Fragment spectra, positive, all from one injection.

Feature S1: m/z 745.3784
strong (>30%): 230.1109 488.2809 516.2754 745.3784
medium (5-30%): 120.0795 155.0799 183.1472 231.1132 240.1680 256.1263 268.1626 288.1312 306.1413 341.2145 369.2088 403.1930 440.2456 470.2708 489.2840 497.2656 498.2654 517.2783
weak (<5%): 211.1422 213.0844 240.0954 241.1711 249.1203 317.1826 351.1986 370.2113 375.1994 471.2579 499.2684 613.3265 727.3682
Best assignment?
No confident formula. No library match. It comes off at 3.7 min.

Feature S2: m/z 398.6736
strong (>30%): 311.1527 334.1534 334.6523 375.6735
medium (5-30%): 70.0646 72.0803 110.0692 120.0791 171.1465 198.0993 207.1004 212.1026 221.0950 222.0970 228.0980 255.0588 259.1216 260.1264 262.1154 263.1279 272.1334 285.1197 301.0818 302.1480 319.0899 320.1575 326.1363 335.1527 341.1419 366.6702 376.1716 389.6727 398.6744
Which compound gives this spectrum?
Low-mass fragments fit 72.0803 C4H10N+, 70.0646 C4H8N+. No confident formula. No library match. It comes off at 3.9 min.

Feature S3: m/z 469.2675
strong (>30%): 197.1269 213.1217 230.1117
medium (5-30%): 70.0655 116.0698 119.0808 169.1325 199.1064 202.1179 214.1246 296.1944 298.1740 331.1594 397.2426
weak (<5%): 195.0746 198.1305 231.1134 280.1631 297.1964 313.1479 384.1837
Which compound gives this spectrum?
Low-mass fragments fit 119.0808 C4H11N2O2+, 70.0655 C4H8N+. No confident formula. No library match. It comes off at 3.8 min.

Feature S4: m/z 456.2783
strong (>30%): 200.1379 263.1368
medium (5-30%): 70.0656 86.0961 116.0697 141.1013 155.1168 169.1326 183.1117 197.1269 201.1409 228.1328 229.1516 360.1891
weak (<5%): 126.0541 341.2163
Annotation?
Low-mass fragments fit 86.0961 C5H12N+, 70.0656 C4H8N+. No confident formula. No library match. It comes off at 3.8 min.

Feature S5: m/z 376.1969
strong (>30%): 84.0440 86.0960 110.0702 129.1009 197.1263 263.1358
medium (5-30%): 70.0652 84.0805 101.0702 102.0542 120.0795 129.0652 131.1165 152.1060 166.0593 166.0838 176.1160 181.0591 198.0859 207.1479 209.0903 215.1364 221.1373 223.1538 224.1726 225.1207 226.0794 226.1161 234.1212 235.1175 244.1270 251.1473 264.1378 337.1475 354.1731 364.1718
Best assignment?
Low-mass fragments fit 102.0542 C4H8NO2+, 101.0702 C4H9N2O+, 86.0960 C5H12N+, 84.0805 C5H10N+, 84.0440 C4H6NO+, 70.0652 C4H8N+. Possible markers: 86.0960 (leucine or isoleucine immonium), 84.0805 (lysine or pipecolate immonium), 84.0440 (glutamate or glutamine fragment). No confident formula. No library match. It comes off at 3.6 min.

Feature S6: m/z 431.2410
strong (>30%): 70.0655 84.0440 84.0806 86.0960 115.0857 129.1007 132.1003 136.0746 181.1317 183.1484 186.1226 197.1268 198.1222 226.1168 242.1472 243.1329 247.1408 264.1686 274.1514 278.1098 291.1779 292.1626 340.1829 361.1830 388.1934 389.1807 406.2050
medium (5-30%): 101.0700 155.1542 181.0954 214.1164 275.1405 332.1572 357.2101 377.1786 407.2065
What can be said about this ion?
Low-mass fragments fit 155.1542 C9H19N2+, 86.0960 C5H12N+, 84.0806 C5H10N+, 84.0440 C4H6NO+, 70.0655 C4H8N+. Possible markers: 86.0960 (leucine or isoleucine immonium), 84.0806 (lysine or pipecolate immonium), 84.0440 (glutamate or glutamine fragment). No confident formula. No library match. It comes off at 3.7 min.

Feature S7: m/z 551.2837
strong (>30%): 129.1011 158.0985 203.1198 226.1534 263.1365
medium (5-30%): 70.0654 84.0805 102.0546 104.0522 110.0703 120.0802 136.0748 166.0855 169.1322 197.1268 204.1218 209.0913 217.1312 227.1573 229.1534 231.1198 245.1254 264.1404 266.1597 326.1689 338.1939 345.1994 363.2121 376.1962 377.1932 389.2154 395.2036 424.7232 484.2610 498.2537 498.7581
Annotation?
Low-mass fragments fit 120.0802 C8H10N+, 102.0546 C4H8NO2+, 84.0805 C5H10N+, 70.0654 C4H8N+. Possible markers: 70.0654 (proline immonium). No confident formula. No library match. It comes off at 4.0 min.

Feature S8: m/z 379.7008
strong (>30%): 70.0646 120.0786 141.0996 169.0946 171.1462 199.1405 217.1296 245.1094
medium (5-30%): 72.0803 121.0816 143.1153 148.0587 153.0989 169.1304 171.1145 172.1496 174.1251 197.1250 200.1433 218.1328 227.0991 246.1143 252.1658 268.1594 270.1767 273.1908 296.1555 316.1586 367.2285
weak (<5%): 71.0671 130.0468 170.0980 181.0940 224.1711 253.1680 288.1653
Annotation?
Low-mass fragments fit 72.0803 C4H10N+, 70.0646 C4H8N+. Possible markers: 70.0646 (proline immonium). No confident formula. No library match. It comes off at 3.9 min.

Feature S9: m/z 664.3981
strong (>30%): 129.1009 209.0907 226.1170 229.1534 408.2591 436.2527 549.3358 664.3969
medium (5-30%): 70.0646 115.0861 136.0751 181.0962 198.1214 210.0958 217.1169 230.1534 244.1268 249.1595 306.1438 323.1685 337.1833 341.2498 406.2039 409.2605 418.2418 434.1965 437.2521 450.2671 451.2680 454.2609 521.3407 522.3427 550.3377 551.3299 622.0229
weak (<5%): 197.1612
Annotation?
Low-mass fragments fit 115.0861 C5H11N2O+, 70.0646 C4H8N+. No confident formula. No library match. It comes off at 3.9 min.

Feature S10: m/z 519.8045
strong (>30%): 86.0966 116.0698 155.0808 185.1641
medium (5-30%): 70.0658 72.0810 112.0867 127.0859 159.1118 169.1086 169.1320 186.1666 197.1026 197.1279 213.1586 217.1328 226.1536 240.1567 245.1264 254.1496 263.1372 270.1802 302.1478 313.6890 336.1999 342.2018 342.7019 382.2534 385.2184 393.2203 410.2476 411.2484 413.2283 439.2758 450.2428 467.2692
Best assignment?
Low-mass fragments fit 112.0867 C5H10N3+, 86.0966 C5H12N+, 72.0810 C4H10N+, 70.0658 C4H8N+. Possible markers: 86.0966 (leucine or isoleucine immonium). No confident formula. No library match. It comes off at 4.1 min.

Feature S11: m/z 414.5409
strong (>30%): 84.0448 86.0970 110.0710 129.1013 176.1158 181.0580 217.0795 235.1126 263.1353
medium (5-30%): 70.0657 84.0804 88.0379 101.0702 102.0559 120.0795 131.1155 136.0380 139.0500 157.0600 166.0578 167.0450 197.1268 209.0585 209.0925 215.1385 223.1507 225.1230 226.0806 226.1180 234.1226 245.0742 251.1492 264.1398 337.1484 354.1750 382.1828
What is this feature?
Low-mass fragments fit 139.0500 C6H7N2O2+, 110.0710 C5H8N3+, 102.0559 C4H8NO2+, 101.0702 C4H9N2O+, 86.0970 C5H12N+, 84.0804 C5H10N+, 84.0448 C4H6NO+, 70.0657 C4H8N+. Possible markers: 110.0710 (histidine immonium), 86.0970 (leucine or isoleucine immonium), 84.0804 (lysine or pipecolate immonium). No confident formula. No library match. It comes off at 3.8 min.

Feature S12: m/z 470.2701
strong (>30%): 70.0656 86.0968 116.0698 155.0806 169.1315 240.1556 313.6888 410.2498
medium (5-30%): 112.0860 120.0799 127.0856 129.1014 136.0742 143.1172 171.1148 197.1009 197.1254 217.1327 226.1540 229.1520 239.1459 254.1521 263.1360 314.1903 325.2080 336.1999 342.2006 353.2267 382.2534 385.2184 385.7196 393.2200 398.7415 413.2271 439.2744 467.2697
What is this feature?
Losses from the precursor: C2H4O2 to 410.2498. Low-mass fragments fit 86.0968 C5H12N+, 70.0656 C4H8N+. Possible markers: 86.0968 (leucine or isoleucine immonium), 70.0656 (proline immonium). No confident formula. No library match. It comes off at 4.0 min.

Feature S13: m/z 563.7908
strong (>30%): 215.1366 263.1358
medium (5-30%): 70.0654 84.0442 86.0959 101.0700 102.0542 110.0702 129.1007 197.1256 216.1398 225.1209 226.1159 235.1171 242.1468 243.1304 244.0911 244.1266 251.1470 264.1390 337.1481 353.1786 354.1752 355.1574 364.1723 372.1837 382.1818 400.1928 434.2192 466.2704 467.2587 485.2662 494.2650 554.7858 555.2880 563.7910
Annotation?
Low-mass fragments fit 102.0542 C4H8NO2+, 86.0959 C5H12N+, 84.0442 C4H6NO+, 70.0654 C4H8N+. No confident formula. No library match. It comes off at 3.7 min.

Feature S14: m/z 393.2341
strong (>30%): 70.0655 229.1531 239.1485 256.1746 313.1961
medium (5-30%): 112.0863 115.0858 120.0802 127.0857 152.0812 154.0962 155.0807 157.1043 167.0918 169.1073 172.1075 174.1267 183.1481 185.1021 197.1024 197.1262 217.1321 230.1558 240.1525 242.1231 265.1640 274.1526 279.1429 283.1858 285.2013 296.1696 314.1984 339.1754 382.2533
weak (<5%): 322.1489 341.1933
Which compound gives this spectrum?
Low-mass fragments fit 120.0802 C8H10N+, 112.0863 C5H10N3+, 70.0655 C4H8N+. Possible markers: 70.0655 (proline immonium). No confident formula. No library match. It comes off at 4.0 min.

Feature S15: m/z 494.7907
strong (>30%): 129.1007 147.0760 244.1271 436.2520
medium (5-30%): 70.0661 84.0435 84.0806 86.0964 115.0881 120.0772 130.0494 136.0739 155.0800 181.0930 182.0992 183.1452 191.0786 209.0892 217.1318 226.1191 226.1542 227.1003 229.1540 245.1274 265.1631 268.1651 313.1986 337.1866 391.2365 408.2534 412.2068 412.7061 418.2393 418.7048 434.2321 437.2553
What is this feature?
Low-mass fragments fit 147.0760 C5H11N2O3+, 130.0494 C5H8NO3+, 86.0964 C5H12N+, 84.0806 C5H10N+, 70.0661 C4H8N+. No confident formula. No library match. It comes off at 4.0 min.

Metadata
Source given for the study: food metagenome
Instrument: maXis
Sample: method: C18 reverse phase UHPLC, ESI positive, Bruker maXis impact HD; extract: ethanol-water (19:1); setting: solid material, frozen; material: Cheese_goat_semi_hard_or_soft
Title: GFOP - Food - Beverage - Data set 1
